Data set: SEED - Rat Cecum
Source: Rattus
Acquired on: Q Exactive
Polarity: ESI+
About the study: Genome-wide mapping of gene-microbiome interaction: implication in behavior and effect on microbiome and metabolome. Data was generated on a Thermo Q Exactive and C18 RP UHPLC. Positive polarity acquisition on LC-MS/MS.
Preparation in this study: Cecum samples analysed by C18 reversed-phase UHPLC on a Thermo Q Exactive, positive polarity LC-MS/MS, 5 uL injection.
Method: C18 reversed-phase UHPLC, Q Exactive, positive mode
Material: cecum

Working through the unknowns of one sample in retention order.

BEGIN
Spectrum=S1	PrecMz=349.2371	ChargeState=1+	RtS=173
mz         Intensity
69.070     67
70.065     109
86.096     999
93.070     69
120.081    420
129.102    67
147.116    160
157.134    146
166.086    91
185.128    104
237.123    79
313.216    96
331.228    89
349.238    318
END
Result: Fragments with one fitting formula: 147.116 C11H15+, 129.102 C6H13N2O+, 120.081 C8H10N+, 93.070 C7H9+, 86.096 C5H12N+, 70.065 C4H8N+, 69.070 C5H9+. Possible markers: 120.081 (phenylalanine immonium), 86.096 (leucine or isoleucine immonium).

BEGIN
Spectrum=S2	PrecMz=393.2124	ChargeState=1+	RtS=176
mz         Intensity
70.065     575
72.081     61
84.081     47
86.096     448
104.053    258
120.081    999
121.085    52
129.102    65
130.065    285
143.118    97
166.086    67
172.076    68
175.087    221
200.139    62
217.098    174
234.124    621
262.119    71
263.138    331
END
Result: Tentatively Asn-Phe-Leu, CC(C)CC(NC(=O)C(Cc1ccccc1)NC(=O)C(N)CC(N)=O)C(=O)O or a related isomer (C19H28N4O5, [M+H]+). Likely class: Polypeptides.
Assigned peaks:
- m/z 263.138 C14H19N2O3+ (C5H10N2O2 lost)
- m/z 262.119 C13H16N3O3+ (C6H13NO2 lost)
- m/z 234.124 C12H16N3O2+ (C7H13NO3 lost)
- m/z 200.139 C9H18N3O2+ (C10H11NO3 lost)
- m/z 175.087 C10H11N2O+
- m/z 172.076 C11H10NO+
- m/z 166.086 C9H12NO2+
- m/z 143.118 C7H15N2O+
- m/z 130.065 C9H8N+
- m/z 129.102 C6H13N2O+
- m/z 120.081 C8H10N+
- m/z 86.096 C5H12N+
- m/z 84.081 C5H10N+
- m/z 72.081 C4H10N+
- m/z 70.065 C4H8N+
Chance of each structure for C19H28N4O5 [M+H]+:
- Asn-Phe-Leu, CC(C)CC(NC(=O)C(Cc1ccccc1)NC(=O)C(N)CC(N)=O)C(=O)O, p=32%
- Asn-Phe-Ile, CCC(C)C(NC(=O)C(Cc1ccccc1)NC(=O)C(N)CC(N)=O)C(=O)O, p=9%
- none of these, p=59%

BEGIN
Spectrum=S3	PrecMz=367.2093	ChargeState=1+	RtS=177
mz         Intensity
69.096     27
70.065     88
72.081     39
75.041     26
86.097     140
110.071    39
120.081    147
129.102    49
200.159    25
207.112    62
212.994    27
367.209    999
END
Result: Fragments with one fitting formula: 129.102 C6H13N2O+, 120.081 C8H10N+, 110.071 C5H8N3+, 86.097 C5H12N+, 72.081 C4H10N+, 70.065 C4H8N+. Possible markers: 120.081 (phenylalanine immonium), 110.071 (histidine immonium), 86.097 (leucine or isoleucine immonium).

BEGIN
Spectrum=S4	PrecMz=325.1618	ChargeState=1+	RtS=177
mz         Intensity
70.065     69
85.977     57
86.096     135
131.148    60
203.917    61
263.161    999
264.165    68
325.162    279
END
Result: Fragments with one fitting formula: 86.096 C5H12N+, 70.065 C4H8N+.

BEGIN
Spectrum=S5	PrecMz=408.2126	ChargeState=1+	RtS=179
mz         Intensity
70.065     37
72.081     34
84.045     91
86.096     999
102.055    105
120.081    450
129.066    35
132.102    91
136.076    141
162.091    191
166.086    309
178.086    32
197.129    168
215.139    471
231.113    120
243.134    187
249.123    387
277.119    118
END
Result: Tentatively Glu-Ile-Phe, CCC(C)C(NC(=O)C(N)CCC(=O)O)C(=O)NC(Cc1ccccc1)C(=O)O or a related isomer (C20H29N3O6, [M+H]+). Likely class: Polypeptides.
Assigned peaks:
- m/z 277.119 C14H17N2O4+ (C6H13NO2 lost)
- m/z 249.123 C13H17N2O3+ (C7H13NO3 lost)
- m/z 243.134 C11H19N2O4+ (C9H11NO2 lost)
- m/z 231.113 C13H15N2O2+ (C7H15NO4 lost)
- m/z 215.139 C10H19N2O3+ (C10H11NO3 lost)
- m/z 197.129 C10H17N2O2+
- m/z 166.086 C9H12NO2+
- m/z 162.091 C10H12NO+
- m/z 136.076 C8H10NO+
- m/z 132.102 C6H14NO2+
- m/z 120.081 C8H10N+
- m/z 102.055 C4H8NO2+
- m/z 86.096 C5H12N+
- m/z 84.045 C4H6NO+
Chance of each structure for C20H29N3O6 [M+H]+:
- Glu-Phe-Ile, CCC(C)C(NC(=O)C(Cc1ccccc1)NC(=O)C(N)CCC(=O)O)C(=O)O, p=10%
- Glu-Ile-Phe, CCC(C)C(NC(=O)C(N)CCC(=O)O)C(=O)NC(Cc1ccccc1)C(=O)O, p=7%
- none of these, p=83%

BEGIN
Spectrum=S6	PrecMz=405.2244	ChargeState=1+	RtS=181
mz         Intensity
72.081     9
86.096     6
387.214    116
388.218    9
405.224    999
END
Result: Ion C21H34NaO6+, likely [M+Na]+ of C21H34O6; structure open. A better scan would help confirm this.
Assigned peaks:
- m/z 405.224 C21H34NaO6+ precursor
- m/z 387.214 C21H32NaO5+ (H2O lost)
Chance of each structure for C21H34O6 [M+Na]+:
- Sarcostin, CC(O)C1(O)CCC2(O)C3(O)CC=C4CC(O)CCC4(C)C3CC(O)C12C, p=13%
- CC(O)C1(O)CCC2(O)C3CC=C4CC(O)CCC4(C)C3C(O)C2(O)C1C, p=3%
- none of these, p=84%

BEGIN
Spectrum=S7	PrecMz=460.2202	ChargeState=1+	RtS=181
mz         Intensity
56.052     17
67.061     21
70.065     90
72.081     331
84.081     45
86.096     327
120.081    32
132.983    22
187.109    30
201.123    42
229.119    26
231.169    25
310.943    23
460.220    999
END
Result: Best ion formula, uncertain: C25H31N3NaO4+. A better scan would help confirm this.
Assigned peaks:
- m/z 460.220 C25H31N3NaO4+ precursor
- m/z 231.169 C11H23N2O3+
- m/z 229.119 C13H18NaO2+
- m/z 201.123 C9H17N2O3+
- m/z 187.109 C11H16NaO+
- m/z 120.081 C8H10N+
- m/z 86.096 C5H12N+
- m/z 84.081 C5H10N+
- m/z 72.081 C4H10N+
- m/z 70.065 C4H8N+
Chance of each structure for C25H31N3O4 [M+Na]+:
- Dicoumaroyl Spermidine, O=C(C=Cc1ccc(O)cc1)NCCCCNCCCNC(=O)C=Cc1ccc(O)cc1, p=10%
- O=C1CC(c2ccc(O)cc2)NCCCN(C(=O)C=Cc2ccc(O)cc2)CCCCN1, p=9%
- Lunarine, O=C1CCC23C=CC(=O)NCCCCNCCCNC(=O)C=Cc4ccc(c2c4)OC3C1, p=6%
- none of these, p=75%

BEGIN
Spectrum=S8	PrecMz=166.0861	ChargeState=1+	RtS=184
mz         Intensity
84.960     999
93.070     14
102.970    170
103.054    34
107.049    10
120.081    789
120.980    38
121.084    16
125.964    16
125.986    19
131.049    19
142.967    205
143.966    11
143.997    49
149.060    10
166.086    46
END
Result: Composition C9H12NO2+; not identified further. Much of the strong signal is not assigned to this ion.
